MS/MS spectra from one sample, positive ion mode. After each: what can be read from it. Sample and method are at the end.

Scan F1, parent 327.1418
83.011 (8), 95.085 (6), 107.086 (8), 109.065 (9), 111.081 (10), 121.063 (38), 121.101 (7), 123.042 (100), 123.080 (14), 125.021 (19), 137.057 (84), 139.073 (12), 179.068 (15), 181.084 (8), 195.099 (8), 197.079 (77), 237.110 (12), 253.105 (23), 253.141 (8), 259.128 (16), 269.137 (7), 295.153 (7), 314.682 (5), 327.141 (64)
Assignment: C14H24NaO7+; most likely C14H24O7 as [M+Na]+. No structure assigned. (p = 0.86). Retention 9.1 min.
Peak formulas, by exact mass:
  83.011 C2H4NaO2+
  95.085 C7H11+
  107.086 C8H11+
  109.065 C7H9O+
  111.081 C7H11O+
  121.063 C6H10NaO+
  121.101 C9H13+
  125.021 C4H6NaO3+
  137.057 C6H10NaO2+
  139.073 C6H12NaO2+
  179.068 C8H12NaO3+
  181.084 C8H14NaO3+
  195.099 C9H16NaO3+
  197.079 C8H14NaO4+
  237.110 C11H18NaO4+ (C3H6O3 lost)
  253.105 C11H18NaO5+ (C3H6O2 lost)
  253.141 C12H22NaO4+ (C2H2O3 lost)
  269.137 C12H22NaO5+ (C2H2O2 lost)
  327.141 C14H24NaO7+ precursor

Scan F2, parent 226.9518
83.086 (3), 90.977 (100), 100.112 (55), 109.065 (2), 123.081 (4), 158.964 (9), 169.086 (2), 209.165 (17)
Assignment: Likely salt cluster ion: C3H3O6Na4+. This scan alone may not settle the call. (p = 0.95). Retention 9.1 min.

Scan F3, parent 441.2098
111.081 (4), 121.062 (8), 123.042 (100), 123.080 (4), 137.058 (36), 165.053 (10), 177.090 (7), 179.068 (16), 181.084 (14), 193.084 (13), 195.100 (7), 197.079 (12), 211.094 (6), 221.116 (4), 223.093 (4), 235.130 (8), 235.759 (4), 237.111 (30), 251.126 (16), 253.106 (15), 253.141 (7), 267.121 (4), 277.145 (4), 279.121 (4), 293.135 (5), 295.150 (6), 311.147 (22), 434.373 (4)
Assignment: C20H34NaO9+; most likely C20H34O9 as [M+Na]+. No structure assigned. (p = 0.87). Retention 9.2 min.
Peak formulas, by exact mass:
  121.062 C6H10NaO+
  137.058 C6H10NaO2+
  165.053 C7H10NaO3+
  179.068 C8H12NaO3+
  181.084 C8H14NaO3+
  193.084 C9H14NaO3+
  195.100 C9H16NaO3+
  197.079 C8H14NaO4+
  211.094 C9H16NaO4+
  223.093 C10H16NaO4+
  235.130 C12H20NaO3+
  237.111 C11H18NaO4+
  251.126 C12H20NaO4+
  253.106 C11H18NaO5+
  253.141 C12H22NaO4+
  267.121 C12H20NaO5+
  311.147 C14H24NaO6+

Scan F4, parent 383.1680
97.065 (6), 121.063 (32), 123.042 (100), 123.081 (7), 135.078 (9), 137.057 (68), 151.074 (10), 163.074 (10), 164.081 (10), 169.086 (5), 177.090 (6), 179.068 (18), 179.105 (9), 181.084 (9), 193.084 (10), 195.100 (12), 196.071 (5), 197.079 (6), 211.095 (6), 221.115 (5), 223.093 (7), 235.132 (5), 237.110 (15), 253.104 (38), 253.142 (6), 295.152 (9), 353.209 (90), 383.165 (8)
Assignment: C17H28NaO8+; most likely C17H28O8 as [M+Na]+. No structure assigned. (p = 0.80). Retention 9.2 min.
Peak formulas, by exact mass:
  97.065 C6H9O+
  121.063 C6H10NaO+
  135.078 C7H12NaO+
  137.057 C6H10NaO2+
  151.074 C7H12NaO2+
  163.074 C8H12NaO2+
  169.086 C9H13O3+
  179.068 C8H12NaO3+
  179.105 C9H16NaO2+
  181.084 C8H14NaO3+
  193.084 C9H14NaO3+
  195.100 C9H16NaO3+
  197.079 C8H14NaO4+
  211.095 C9H16NaO4+
  221.115 C11H18NaO3+
  223.093 C10H16NaO4+
  237.110 C11H18NaO4+
  253.104 C11H18NaO5+
  295.152 C14H24NaO5+ (C3H4O3 lost)
  383.165 C17H28NaO8+ precursor

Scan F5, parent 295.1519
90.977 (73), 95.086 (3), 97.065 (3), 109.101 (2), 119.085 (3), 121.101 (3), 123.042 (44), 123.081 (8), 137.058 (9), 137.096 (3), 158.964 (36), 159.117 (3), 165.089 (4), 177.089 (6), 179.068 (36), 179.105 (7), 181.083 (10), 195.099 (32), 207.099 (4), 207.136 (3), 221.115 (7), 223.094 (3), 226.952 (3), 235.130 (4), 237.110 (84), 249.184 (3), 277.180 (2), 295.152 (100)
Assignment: Ion formula probably C14H24NaO5+. (p = 0.58). Retention 9.1 min.
Peak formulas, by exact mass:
  137.058 C6H10NaO2+
  165.089 C8H14NaO2+
  177.089 C9H14NaO2+
  179.068 C8H12NaO3+
  179.105 C9H16NaO2+
  181.083 C8H14NaO3+
  195.099 C9H16NaO3+
  207.099 C10H16NaO3+ (C4H8O2 lost)
  221.115 C11H18NaO3+ (C3H6O2 lost)
  235.130 C12H20NaO3+ (C2H4O2 lost)
  237.110 C11H18NaO4+ (C3H6O lost)
  295.152 C14H24NaO5+ precursor

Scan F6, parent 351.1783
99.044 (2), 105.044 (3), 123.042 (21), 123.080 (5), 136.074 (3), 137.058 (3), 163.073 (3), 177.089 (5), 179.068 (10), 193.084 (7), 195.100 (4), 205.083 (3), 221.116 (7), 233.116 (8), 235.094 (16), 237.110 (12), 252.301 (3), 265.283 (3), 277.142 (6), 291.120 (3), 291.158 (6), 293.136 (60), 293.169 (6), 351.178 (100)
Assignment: C17H28NaO6+; most likely C17H28O6 as [M+Na]+. No structure assigned. (p = 0.85). Retention 9.1 min.
Peak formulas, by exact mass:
  137.058 C6H10NaO2+
  163.073 C8H12NaO2+
  177.089 C9H14NaO2+
  179.068 C8H12NaO3+
  193.084 C9H14NaO3+
  195.100 C9H16NaO3+
  205.083 C10H14NaO3+
  221.116 C11H18NaO3+
  233.116 C12H18NaO3+
  235.094 C11H16NaO4+
  237.110 C11H18NaO4+
  277.142 C14H22NaO4+ (C3H6O2 lost)
  291.120 C14H20NaO5+ (C3H8O lost)
  291.158 C15H24NaO4+ (C2H4O2 lost)
  293.136 C14H22NaO5+ (C3H6O lost)
  351.178 C17H28NaO6+ precursor

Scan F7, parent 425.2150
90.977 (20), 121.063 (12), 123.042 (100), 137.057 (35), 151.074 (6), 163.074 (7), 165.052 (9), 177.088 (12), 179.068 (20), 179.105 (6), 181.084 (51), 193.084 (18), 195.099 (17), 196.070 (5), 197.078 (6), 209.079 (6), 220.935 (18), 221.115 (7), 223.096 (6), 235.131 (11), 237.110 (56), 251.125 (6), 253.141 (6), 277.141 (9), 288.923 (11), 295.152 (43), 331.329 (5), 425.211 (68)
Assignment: Ranked ion formulas (unconfirmed): C20H34NaO8+ (84% of fragment height). Retention 9.0 min.

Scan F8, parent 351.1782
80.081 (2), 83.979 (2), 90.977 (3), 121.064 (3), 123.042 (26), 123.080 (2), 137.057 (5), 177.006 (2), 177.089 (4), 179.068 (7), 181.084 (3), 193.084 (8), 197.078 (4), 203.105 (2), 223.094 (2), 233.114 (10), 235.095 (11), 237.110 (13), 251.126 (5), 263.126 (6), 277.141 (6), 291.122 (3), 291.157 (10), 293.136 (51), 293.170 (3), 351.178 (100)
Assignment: C17H28NaO6+; most likely C17H28O6 as [M+Na]+. No structure assigned. (p = 0.85). Retention 9.2 min.
Peak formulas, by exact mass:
  137.057 C6H10NaO2+
  177.089 C9H14NaO2+
  179.068 C8H12NaO3+
  181.084 C8H14NaO3+
  193.084 C9H14NaO3+
  197.078 C8H14NaO4+
  203.105 C11H16NaO2+
  223.094 C10H16NaO4+
  235.095 C11H16NaO4+
  237.110 C11H18NaO4+
  251.126 C12H20NaO4+
  263.126 C13H20NaO4+ (C4H8O2 lost)
  277.141 C14H22NaO4+ (C3H6O2 lost)
  291.157 C15H24NaO4+ (C2H4O2 lost)
  293.136 C14H22NaO5+ (C3H6O lost)
  351.178 C17H28NaO6+ precursor

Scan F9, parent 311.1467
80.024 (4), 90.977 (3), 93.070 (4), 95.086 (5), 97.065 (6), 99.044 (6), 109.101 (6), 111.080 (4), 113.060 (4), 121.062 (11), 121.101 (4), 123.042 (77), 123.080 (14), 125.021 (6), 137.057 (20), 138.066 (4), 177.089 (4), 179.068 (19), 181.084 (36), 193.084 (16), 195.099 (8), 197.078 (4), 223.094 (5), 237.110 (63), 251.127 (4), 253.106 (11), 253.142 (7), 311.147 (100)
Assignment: C14H24NaO6+; most likely C14H24O6 as [M+Na]+. No structure assigned. (p = 0.86). Retention 9.2 min.
Peak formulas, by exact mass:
  93.070 C7H9+
  95.086 C7H11+
  97.065 C6H9O+
  99.044 C5H7O2+
  109.101 C8H13+
  111.080 C7H11O+
  113.060 C6H9O2+
  121.062 C6H10NaO+
  121.101 C9H13+
  125.021 C4H6NaO3+
  137.057 C6H10NaO2+
  177.089 C9H14NaO2+
  179.068 C8H12NaO3+
  181.084 C8H14NaO3+
  193.084 C9H14NaO3+
  195.099 C9H16NaO3+
  197.078 C8H14NaO4+
  223.094 C10H16NaO4+ (C4H8O2 lost)
  237.110 C11H18NaO4+ (C3H6O2 lost)
  251.127 C14H19O4+ (H5NaO2 lost)
  253.106 C11H18NaO5+ (C3H6O lost)
  253.142 C12H22NaO4+ (C2H2O2 lost)
  311.147 C14H24NaO6+ precursor

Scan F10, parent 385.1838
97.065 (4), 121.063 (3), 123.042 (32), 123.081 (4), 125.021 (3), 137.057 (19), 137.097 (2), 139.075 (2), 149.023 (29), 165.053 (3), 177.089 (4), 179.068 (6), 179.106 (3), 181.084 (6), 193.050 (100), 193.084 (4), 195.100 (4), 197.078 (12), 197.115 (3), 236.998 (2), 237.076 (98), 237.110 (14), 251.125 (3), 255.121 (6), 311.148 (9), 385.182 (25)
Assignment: Ion formula probably C17H30NaO8+. Another ion of the same compound would help confirm this. (p = 0.82). Retention 9.0 min.
Peak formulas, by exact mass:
  137.057 C6H10NaO2+
  149.023 C8H5O3+
  177.089 C9H14NaO2+
  179.068 C8H12NaO3+
  181.084 C8H14NaO3+
  193.050 C10H9O4+
  197.078 C8H14NaO4+
  237.110 C11H18NaO4+
  255.121 C11H20NaO5+
  385.182 C17H30NaO8+ precursor

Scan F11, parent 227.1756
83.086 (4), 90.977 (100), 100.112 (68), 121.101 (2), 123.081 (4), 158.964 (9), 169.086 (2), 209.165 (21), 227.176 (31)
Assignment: The ion is C12H23N2O2+. This scan alone may not settle the call. Retention 9.1 min.

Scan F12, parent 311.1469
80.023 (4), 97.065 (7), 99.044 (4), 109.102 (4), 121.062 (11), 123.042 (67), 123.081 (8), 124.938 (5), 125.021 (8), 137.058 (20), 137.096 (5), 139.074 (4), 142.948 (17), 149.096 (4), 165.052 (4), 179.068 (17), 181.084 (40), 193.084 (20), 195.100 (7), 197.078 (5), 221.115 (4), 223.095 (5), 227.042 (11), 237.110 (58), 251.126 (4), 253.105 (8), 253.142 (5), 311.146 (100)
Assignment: C14H24NaO6+; most likely C14H24O6 as [M+Na]+. No structure assigned. (p = 0.85). Retention 9.0 min.
Peak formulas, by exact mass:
  97.065 C6H9O+
  99.044 C5H7O2+
  109.102 C8H13+
  121.062 C6H10NaO+
  125.021 C4H6NaO3+
  137.058 C6H10NaO2+
  137.096 C9H13O+
  149.096 C10H13O+
  165.052 C7H10NaO3+
  179.068 C8H12NaO3+
  181.084 C8H14NaO3+
  193.084 C9H14NaO3+
  195.100 C9H16NaO3+
  197.078 C8H14NaO4+
  221.115 C11H18NaO3+ (C3H6O3 lost)
  223.095 C10H16NaO4+ (C4H8O2 lost)
  237.110 C11H18NaO4+ (C3H6O2 lost)
  251.126 C12H20NaO4+ (C2H4O2 lost)
  253.105 C11H18NaO5+ (C3H6O lost)
  253.142 C12H22NaO4+ (C2H2O2 lost)
  311.146 C14H24NaO6+ precursor

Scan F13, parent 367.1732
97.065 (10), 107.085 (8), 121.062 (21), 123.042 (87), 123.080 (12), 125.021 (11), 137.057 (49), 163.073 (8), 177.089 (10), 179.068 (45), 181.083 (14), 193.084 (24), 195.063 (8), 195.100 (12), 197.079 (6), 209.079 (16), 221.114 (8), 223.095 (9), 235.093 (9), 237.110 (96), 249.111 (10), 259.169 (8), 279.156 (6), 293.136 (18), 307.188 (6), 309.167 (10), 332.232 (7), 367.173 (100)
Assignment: C17H28NaO7+; most likely C17H28O7 as [M+Na]+. No structure assigned. (p = 0.83). Retention 9.1 min.
Peak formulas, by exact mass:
  97.065 C6H9O+
  107.085 C8H11+
  121.062 C6H10NaO+
  125.021 C4H6NaO3+
  137.057 C6H10NaO2+
  163.073 C8H12NaO2+
  177.089 C9H14NaO2+
  179.068 C8H12NaO3+
  181.083 C8H14NaO3+
  193.084 C9H14NaO3+
  195.063 C8H12NaO4+
  195.100 C9H16NaO3+
  197.079 C8H14NaO4+
  209.079 C9H14NaO4+
  221.114 C11H18NaO3+
  223.095 C10H16NaO4+
  237.110 C11H18NaO4+
  249.111 C12H18NaO4+
  293.136 C14H22NaO5+ (C3H6O2 lost)
  309.167 C15H26NaO5+ (C2H2O2 lost)
  367.173 C17H28NaO7+ precursor

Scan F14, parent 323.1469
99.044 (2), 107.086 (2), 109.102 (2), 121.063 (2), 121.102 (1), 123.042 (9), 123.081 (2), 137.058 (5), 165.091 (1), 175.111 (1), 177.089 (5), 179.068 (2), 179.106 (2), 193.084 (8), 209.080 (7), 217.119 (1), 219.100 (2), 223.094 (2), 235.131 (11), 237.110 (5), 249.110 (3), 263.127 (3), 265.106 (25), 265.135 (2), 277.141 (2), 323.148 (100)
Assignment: C15H24NaO6+; most likely C15H24O6 as [M+Na]+. No structure assigned. (p = 0.87). Retention 9.2 min.
Peak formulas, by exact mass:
  99.044 C5H7O2+
  107.086 C8H11+
  109.102 C8H13+
  121.063 C6H10NaO+
  121.102 C9H13+
  137.058 C6H10NaO2+
  165.091 C10H13O2+
  177.089 C9H14NaO2+
  179.068 C8H12NaO3+
  179.106 C11H15O2+
  193.084 C9H14NaO3+
  209.080 C9H14NaO4+
  217.119 C12H18NaO2+
  219.100 C11H16NaO3+
  223.094 C10H16NaO4+
  235.131 C12H20NaO3+ (C3H4O3 lost)
  237.110 C11H18NaO4+ (C4H6O2 lost)
  249.110 C12H18NaO4+ (C3H6O2 lost)
  263.127 C13H20NaO4+ (C2H4O2 lost)
  265.106 C12H18NaO5+ (C3H6O lost)
  277.141 C14H22NaO4+ (CH2O2 lost)
  323.148 C15H24NaO6+ precursor

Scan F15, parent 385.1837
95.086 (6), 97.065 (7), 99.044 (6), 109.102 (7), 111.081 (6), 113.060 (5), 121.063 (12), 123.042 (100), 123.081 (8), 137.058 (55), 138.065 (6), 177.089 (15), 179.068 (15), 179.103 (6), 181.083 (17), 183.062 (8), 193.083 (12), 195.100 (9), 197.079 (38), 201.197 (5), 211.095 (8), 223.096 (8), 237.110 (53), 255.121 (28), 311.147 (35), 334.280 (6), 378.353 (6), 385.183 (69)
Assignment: Ion formula probably C17H30NaO8+. (p = 0.62). Retention 9.1 min.
Peak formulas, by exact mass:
  95.086 C7H11+
  97.065 C6H9O+
  99.044 C5H7O2+
  109.102 C8H13+
  111.081 C7H11O+
  113.060 C6H9O2+
  121.063 C6H10NaO+
  137.058 C6H10NaO2+
  177.089 C9H14NaO2+
  179.068 C8H12NaO3+
  181.083 C8H14NaO3+
  183.062 C7H12NaO4+
  193.083 C9H14NaO3+
  195.100 C9H16NaO3+
  197.079 C8H14NaO4+
  237.110 C11H18NaO4+
  255.121 C11H20NaO5+
  311.147 C14H24NaO6+ (C3H6O2 lost)
  385.183 C17H30NaO8+ precursor

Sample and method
Source given for the study: Coral
MS platform: Q Exactive
Study: Coral Organelles
